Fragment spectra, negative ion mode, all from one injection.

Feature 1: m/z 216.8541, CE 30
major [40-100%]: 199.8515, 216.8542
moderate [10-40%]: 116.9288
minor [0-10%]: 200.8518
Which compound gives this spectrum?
Likely inorganic or metal-containing ion. Estimated probability 0.80. Observed at 444 s.

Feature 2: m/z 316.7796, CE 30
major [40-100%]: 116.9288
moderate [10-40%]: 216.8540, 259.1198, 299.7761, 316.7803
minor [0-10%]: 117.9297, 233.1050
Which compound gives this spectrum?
Likely inorganic or metal-containing ion. Estimated probability 0.80. Observed at 444 s.

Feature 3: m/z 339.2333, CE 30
major [40-100%]: 163.1131 [C11H15O-], 339.2348 [C23H31O2- precursor]
Annotation?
[M-H]- of C23H32O2; a weak lead is 2,2`-Methylenebis(6-tert-butyl-p-cresol), Cc1cc(Cc2cc(C)cc(C(C)(C)C)c2O)c(O)c(C(C)(C)C)c1 or something close to it. Class: Benzene and substituted derivatives. Estimated probability 0.53. Observed at 444 s.
Possible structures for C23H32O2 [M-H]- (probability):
  2,2`-Methylenebis(6-tert-butyl-p-cresol), Cc1cc(Cc2cc(C)cc(C(C)(C)C)c2O)c(O)c(C(C)(C)C)c1: 43%
  Cc1ccc(Cc2ccc(C)c(C(C)(C)C)c2O)c(O)c1C(C)(C)C: 5%
  2-[(2-hydroxy-5-pentylphenyl)methyl]-4-pentylphenol, CCCCCc1ccc(O)c(Cc2cc(CCCCC)ccc2O)c1: 5%
  Cc1cc(Cc2cc(C)cc(C(C)(C)C)c2O)c(O)c(CC(C)C)c1: 4%
  none of these: 43%

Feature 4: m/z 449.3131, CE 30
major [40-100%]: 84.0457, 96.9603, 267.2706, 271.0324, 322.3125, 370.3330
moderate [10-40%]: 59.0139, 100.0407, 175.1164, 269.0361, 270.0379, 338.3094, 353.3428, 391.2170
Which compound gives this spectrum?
Not annotated. Observed at 445 s.

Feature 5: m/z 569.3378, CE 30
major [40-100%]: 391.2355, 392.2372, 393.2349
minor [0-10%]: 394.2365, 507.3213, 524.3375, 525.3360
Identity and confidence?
Tentative formulas, best first: C29H50N2O7P-, score 0.16. Observed at 445 s.

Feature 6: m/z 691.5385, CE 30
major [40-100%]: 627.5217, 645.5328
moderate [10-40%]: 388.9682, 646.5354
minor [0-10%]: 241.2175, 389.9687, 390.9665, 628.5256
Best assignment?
Likely inorganic or metal-containing ion. Estimated probability 0.80. Observed at 446 s.

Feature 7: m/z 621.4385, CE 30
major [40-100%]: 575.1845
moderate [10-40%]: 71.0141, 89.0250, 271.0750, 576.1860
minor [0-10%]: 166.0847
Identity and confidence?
Ion formula probably C36H61O8-. Much of the strong signal is not assigned to this ion. Observed at 446 s.

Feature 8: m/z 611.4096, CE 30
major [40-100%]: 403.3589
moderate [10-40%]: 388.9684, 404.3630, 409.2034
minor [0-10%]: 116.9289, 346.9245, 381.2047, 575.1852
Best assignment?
Tentative formulas, best first: C36H55N2O6-, score 0.09. Observed at 448 s.

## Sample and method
Organism or sample type: Thermus thermophilus
MS platform: Thermo Orbitrap Exploris 120
Strain: isolate AR1
Material: sterilized milk culture
Method: negative ion mode
Group: thermophile
Treatment: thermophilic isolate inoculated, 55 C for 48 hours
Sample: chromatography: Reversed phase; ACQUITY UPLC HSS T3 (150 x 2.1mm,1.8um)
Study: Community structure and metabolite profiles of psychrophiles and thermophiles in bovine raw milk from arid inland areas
